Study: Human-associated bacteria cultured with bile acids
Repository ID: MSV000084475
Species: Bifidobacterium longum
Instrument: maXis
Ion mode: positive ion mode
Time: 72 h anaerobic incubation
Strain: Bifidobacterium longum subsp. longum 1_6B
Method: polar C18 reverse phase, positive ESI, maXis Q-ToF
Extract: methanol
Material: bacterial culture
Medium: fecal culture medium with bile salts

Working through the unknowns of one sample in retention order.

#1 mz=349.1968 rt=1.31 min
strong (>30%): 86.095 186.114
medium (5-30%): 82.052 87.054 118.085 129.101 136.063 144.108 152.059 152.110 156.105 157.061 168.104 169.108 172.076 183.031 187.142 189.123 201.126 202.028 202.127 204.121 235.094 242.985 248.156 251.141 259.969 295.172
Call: Ion formula probably C15H29N2O7+. This scan alone may not settle the call.

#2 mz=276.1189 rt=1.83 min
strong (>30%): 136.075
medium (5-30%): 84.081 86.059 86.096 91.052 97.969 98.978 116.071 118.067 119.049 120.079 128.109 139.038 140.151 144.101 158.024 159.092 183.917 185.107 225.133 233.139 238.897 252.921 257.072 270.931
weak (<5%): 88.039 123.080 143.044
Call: Low-mass fragments fit 116.071 C5H10NO2+, 86.096 C5H12N+, 86.059 C4H8NO+, 84.081 C5H10N+. Candidate ion formulas, none certain: C10H18N3O6+, score 0.20. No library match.

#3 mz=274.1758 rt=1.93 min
strong (>30%): 129.103 [C6H13N2O+]
medium (5-30%): 82.051 84.043 110.071 [C5H8N3+] 130.061 [C4H8N3O2+] 134.075 144.965 151.898 162.970 185.156 213.152 227.118 230.916 240.135 [C11H18N3O3+ (CH6O lost)]
weak (<5%): 101.041 110.007 152.036 154.941 155.981 160.078 167.015 186.157 189.873 198.031 212.147 223.029 230.997 272.036
Call: Ion formula probably C12H24N3O4+.
Candidates for C12H23N3O4 [M+H]+, with the chance of each: Gly-Val-Val, CC(C)C(NC(=O)C(NC(=O)CN)C(C)C)C(=O)O 8%; CC(NC(=O)C(C)(C)N)C(=O)NC(C(=O)O)C(C)C (in silico) 5%; other 87%
